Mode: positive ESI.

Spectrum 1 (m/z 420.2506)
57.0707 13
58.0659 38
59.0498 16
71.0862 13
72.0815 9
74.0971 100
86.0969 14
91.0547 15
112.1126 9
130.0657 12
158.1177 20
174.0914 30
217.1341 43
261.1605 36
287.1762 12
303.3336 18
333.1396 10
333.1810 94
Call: Low-mass fragments fit 158.1177 C8H16NO2+, 130.0657 C9H8N+, 112.1126 C7H14N+, 91.0547 C7H7+, 86.0969 C5H12N+. It comes off at 3.9 min.

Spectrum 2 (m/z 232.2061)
57.0706 12 C4H9+
58.0500 1
86.0607 2
91.0546 2 C7H7+
92.0580 1
103.0542 2 C8H7+
104.0069 1
113.0713 1
120.0810 34 C8H10N+
120.1589 1
147.1041 1
174.1281 4 C12H16N+ (C4H10 lost)
204.1217 1
212.2144 1
219.1778 4
232.2060 100 C16H26N+ (precursor)
Call: Likely formula C16H25N ([M+H]+, ion C16H26N+). It comes off at 3.9 min.

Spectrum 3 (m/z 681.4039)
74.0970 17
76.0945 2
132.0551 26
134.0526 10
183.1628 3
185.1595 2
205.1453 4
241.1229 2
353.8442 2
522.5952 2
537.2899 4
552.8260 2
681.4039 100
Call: Ion formula C31H62NaO14+; adduct and structure open. This ion alone may not settle the call. It comes off at 4.0 min.

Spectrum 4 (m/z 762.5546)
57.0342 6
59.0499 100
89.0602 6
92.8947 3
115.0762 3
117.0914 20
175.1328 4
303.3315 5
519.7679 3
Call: Low-mass fragments fit 117.0914 C6H13O2+, 89.0602 C4H9O2+. It comes off at 4.4 min.

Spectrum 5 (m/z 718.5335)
59.0498 100 C3H7O+
66.9095 4
67.0377 3
117.0911 21 C6H13O2+
161.8458 5
303.3232 12
447.7370 4
500.4754 4
Call: Likely formula C35H72O13 ([M+NH4]+, ion C35H76NO13+). It comes off at 4.5 min.
Structure candidates for C35H72O13 [M+NH4]+, most likely first: CC(O)COC(C)COC(C)COC(C)COC(C)COC(C)COC(C)COC(C)COC(C)COC(C)COC(C)COCCO (in silico) 0.11; CC(CO)OCC(C)OCC(C)OCC(C)OCC(C)OCC(C)OCC(C)OCC(C)OCC(C)OCC(C)OCC(C)OCCO (in silico) 0.09; none of these 0.80

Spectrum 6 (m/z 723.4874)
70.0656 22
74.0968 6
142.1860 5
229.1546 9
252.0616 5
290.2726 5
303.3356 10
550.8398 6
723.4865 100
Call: Low-mass fragments fit 74.0968 C4H12N+, 70.0656 C4H8N+. Often a marker: 70.0656 (proline immonium); isomers are possible. It comes off at 4.5 min.

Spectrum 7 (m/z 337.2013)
55.0551 7 C4H7+
57.0343 8 C3H5O+
57.0706 10 C4H9+
69.0342 9 C4H5O+
69.0706 14 C5H9+
71.0500 7 C4H7O+
81.0706 10 C6H9+
85.0292 16 C4H5O2+
85.0653 16 C5H9O+
93.0705 9 C7H9+
109.0653 18 C7H9O+
111.0808 100 C7H11O+
127.0761 6 C7H11O2+
141.0909 16 C8H13O2+
149.0964 52 C10H13O+
153.0914 17 C9H13O2+
231.1368 6
269.2876 6
Call: Best ion formula, uncertain: C19H29O5+. It comes off at 4.5 min.

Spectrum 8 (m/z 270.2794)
57.0706 18 C4H9+
60.0451 8 C2H6NO+
69.0706 1 C5H9+
70.0657 5 C4H8N+
71.0863 12 C5H11+
85.1018 6 C6H13+
88.0762 34 C4H10NO+
95.0855 2 C7H11+
149.9360 1
196.2067 2 C13H26N+ (C4H10O lost)
224.2002 4
265.1232 5
270.2792 100 C17H36NO+ (precursor)
Call: Tentatively 4-tridecylmorpholine, CCCCCCCCCCCCCN1CCOCC1 or a related isomer (C17H35NO, [M+H]+). It comes off at 4.6 min.
Structure candidates for C17H35NO [M+H]+, most likely first: 4-tridecylmorpholine, CCCCCCCCCCCCCN1CCOCC1 0.65; 4-(11-methyldodecyl)morpholine, CC(C)CCCCCCCCCCN1CCOCC1 0.03; none of these 0.32

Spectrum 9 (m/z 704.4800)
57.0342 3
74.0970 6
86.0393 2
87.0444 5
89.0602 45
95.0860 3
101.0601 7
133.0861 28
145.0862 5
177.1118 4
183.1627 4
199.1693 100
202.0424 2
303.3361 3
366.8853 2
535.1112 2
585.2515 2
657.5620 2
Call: Low-mass fragments fit 133.0861 C6H13O3+, 101.0601 C5H9O2+, 89.0602 C4H9O2+, 87.0444 C4H7O2+, 74.0970 C4H12N+. Often a marker: 133.0861 (polyethylene glycol unit), 89.0602 (polyethylene glycol unit); isomers are possible. Candidate ion formulas, none certain: C33H70NO14+, score 0.47. It comes off at 4.7 min.

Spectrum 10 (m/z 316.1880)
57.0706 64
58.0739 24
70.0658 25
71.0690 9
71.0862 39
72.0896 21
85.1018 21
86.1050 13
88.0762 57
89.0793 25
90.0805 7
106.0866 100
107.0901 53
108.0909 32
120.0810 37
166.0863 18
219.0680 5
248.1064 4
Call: Low-mass fragments fit 120.0810 C8H10N+, 106.0866 C4H12NO2+, 88.0762 C4H10NO+, 85.1018 C6H13+. Often a marker: 120.0810 (phenylalanine immonium); isomers are possible. It comes off at 4.8 min.

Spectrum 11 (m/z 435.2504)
57.0342 29 C3H5O+
57.0706 33 C4H9+
67.0551 10 C5H7+
69.0707 17 C5H9+
71.0862 29 C5H11+
81.0704 19 C6H9+
83.0861 14 C6H11+
85.1017 15 C6H13+
95.0859 24 C7H11+
98.9846 51 H4O4P+
109.1017 12 C8H13+
111.1170 8 C8H15+
137.0000 90 C3H6O4P+
155.0105 100 C3H8O5P+
193.0258 14 C6H10O5P+
211.0371 19 C6H12O6P+
299.2580 39 C18H35O3+
435.2510 19 C21H40O7P+ (precursor)
Call: A weak lead: LPG 15:0, C21H43O9P, [M+H-2H2O]+. It comes off at 4.8 min.

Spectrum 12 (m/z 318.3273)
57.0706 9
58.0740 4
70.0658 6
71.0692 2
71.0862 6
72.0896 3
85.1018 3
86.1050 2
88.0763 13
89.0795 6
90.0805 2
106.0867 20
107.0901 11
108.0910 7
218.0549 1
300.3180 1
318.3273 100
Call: Low-mass fragments fit 106.0867 C4H12NO2+, 88.0763 C4H10NO+, 85.1018 C6H13+. It comes off at 4.8 min.

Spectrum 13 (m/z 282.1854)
55.0550 4 C4H7+
57.0705 7 C4H9+
67.0548 3 C5H7+
69.0705 5 C5H9+
71.0861 7 C5H11+
75.0214 3
83.0860 7 C6H11+
95.0861 6 C7H11+
97.1016 4 C7H13+
109.1012 3 C8H13+
130.0654 3 C9H8N+
156.0800 3
168.0809 6 C12H10N+
184.0769 3 C12H10NO+ (C7H14 lost)
196.0769 3 C13H10NO+ (C6H14 lost)
218.2621 16
254.1898 15 C18H24N+ (CO lost)
282.1858 100 C19H24NO+ (precursor)
Call: Best ion formula, uncertain: C19H24NO+. It comes off at 5.0 min.

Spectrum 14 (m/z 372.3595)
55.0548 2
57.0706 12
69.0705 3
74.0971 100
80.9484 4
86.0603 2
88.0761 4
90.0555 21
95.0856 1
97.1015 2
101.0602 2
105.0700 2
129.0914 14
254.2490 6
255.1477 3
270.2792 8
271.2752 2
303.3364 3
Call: Low-mass fragments fit 129.0914 C7H13O2+, 90.0555 C3H8NO2+. It comes off at 5.1 min.

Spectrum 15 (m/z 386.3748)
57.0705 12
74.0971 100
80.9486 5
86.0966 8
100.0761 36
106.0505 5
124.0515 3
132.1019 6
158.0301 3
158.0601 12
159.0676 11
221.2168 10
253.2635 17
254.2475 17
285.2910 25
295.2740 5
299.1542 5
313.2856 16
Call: Low-mass fragments fit 158.0601 C10H8NO+, 132.1019 C6H14NO2+, 100.0761 C5H10NO+, 86.0966 C5H12N+. It comes off at 5.1 min.

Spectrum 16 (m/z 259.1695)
55.0550 7 C4H7+
57.0706 9 C4H9+
83.0497 7 C5H7O+
86.0607 18
91.0546 7 C7H7+
101.0602 30 C5H9O2+
111.0444 37 C6H7O2+
129.0546 32
129.0699 19 C10H9+
133.1014 44 C10H13+
146.0602 100
147.0651 10
147.0803 9 C10H11O+
171.1169 13 C13H15+ (C4H8O2 lost)
213.1026 21
213.1641 12 C16H21+ (CH2O2 lost)
241.0976 40
241.1586 76 C17H21O+ (H2O lost)
Call: Ion formula C17H23O2+; adduct and structure open. It comes off at 5.2 min.
Structure candidates for C17H22O2 [M+H]+, most likely first: Cicutoxin, CCCC(O)C=CC=CC=CC#CC#CCCCO 0.07; none of these 0.93

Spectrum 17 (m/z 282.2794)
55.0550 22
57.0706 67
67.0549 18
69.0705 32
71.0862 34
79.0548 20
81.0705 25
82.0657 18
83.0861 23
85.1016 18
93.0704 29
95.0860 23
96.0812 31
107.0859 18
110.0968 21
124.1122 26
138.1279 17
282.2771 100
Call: Low-mass fragments fit 138.1279 C9H16N+, 124.1122 C8H14N+, 110.0968 C7H12N+, 96.0812 C6H10N+, 95.0860 C7H11+, 85.1016 C6H13+, 83.0861 C6H11+, 82.0657 C5H8N+, 81.0705 C6H9+, 79.0548 C6H7+. It comes off at 5.2 min.

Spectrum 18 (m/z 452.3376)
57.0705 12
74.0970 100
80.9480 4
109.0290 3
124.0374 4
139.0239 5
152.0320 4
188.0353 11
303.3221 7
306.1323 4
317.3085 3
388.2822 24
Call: Low-mass fragments fit 74.0970 C4H12N+. Candidate ion formulas, none certain: C26H46NO5+, score 0.36. It comes off at 5.2 min.

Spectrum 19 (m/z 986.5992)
69.0341 3
81.0705 3
85.0287 3
85.0654 10 C5H9O+
91.0549 10 C7H7+ benzyl/tropylium
93.0705 3
105.0701 2
109.0650 3
111.0806 9 C7H11O+
125.0958 2
127.0757 6 C7H11O2+
133.1014 100 C10H13+
147.0803 3
149.0962 27 C10H13O+
153.0915 10 C9H13O2+
171.1020 19 C9H15O3+
189.1125 13 C9H17O4+
223.2805 2
Call: Likely CCCc1ccc(C2OC(C(O)CO)C3OC(c4ccc(CCC)cc4)OC(CCC)C3O2)cc1 (C29H40O6, [2M+NH4]+). Likely class: Benzene and substituted derivatives. This ion alone may not settle the call. It comes off at 5.4 min.

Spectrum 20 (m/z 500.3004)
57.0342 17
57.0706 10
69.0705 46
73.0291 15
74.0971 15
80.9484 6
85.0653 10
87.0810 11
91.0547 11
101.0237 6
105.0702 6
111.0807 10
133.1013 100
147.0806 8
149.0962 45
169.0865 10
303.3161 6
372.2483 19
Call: Low-mass fragments fit 169.0865 C9H13O3+, 149.0962 C10H13O+, 133.1013 C10H13+, 111.0807 C7H11O+, 105.0702 C8H9+, 101.0237 C4H5O3+, 91.0547 C7H7+, 87.0810 C5H11O+, 85.0653 C5H9O+. It comes off at 5.4 min.

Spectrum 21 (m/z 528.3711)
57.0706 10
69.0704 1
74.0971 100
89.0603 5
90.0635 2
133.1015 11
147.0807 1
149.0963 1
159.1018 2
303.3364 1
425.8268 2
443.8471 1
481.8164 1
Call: Low-mass fragments fit 133.1015 C10H13+, 89.0603 C4H9O2+. It comes off at 5.5 min.

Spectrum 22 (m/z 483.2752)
57.0705 8 C4H9+
69.0341 3
74.0970 42
75.1004 5
80.9485 8
85.0653 5 C5H9O+
89.0602 21
90.0631 3
91.0545 7 C7H7+
105.0703 5 C8H9+
133.0861 10
133.1017 20 C10H13+
134.0896 3
137.0959 3
147.0806 100 C10H11O+
153.0912 11 C9H13O2+
177.1118 4
303.3284 3
Call: Ion formula C29H39O6+; adduct and structure open. This scan alone may not settle the call. It comes off at 5.5 min.

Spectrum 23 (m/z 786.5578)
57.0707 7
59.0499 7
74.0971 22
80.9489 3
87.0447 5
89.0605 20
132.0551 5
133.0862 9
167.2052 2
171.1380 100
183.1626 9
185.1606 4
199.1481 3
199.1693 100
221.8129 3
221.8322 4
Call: Low-mass fragments fit 171.1380 C10H19O2+, 133.0862 C6H13O3+. It comes off at 5.5 min.

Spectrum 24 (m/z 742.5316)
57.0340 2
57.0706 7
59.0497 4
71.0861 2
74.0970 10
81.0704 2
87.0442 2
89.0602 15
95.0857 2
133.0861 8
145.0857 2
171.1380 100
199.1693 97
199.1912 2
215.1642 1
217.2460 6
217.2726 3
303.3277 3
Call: Candidate ion formulas, none certain: C37H76NO13+, score 0.53. Assuming C37H76NO13+: fragments: 199.1693 C12H23O2+, 171.1380 C10H19O2+, 133.0861 C6H13O3+, 89.0602 C4H9O2+, 57.0706 C4H9+. It comes off at 5.5 min.

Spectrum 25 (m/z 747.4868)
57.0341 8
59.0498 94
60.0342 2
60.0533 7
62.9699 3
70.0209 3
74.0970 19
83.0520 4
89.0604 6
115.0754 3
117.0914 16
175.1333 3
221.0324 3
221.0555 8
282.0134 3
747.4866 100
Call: Low-mass fragments fit 117.0914 C6H13O2+, 89.0604 C4H9O2+, 74.0970 C4H12N+. It comes off at 5.5 min.

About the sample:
Source: Bacillus subtilis
Treatment: sulfadimethoxine
Study: ChemProp2-Xenobiotic Metabolism
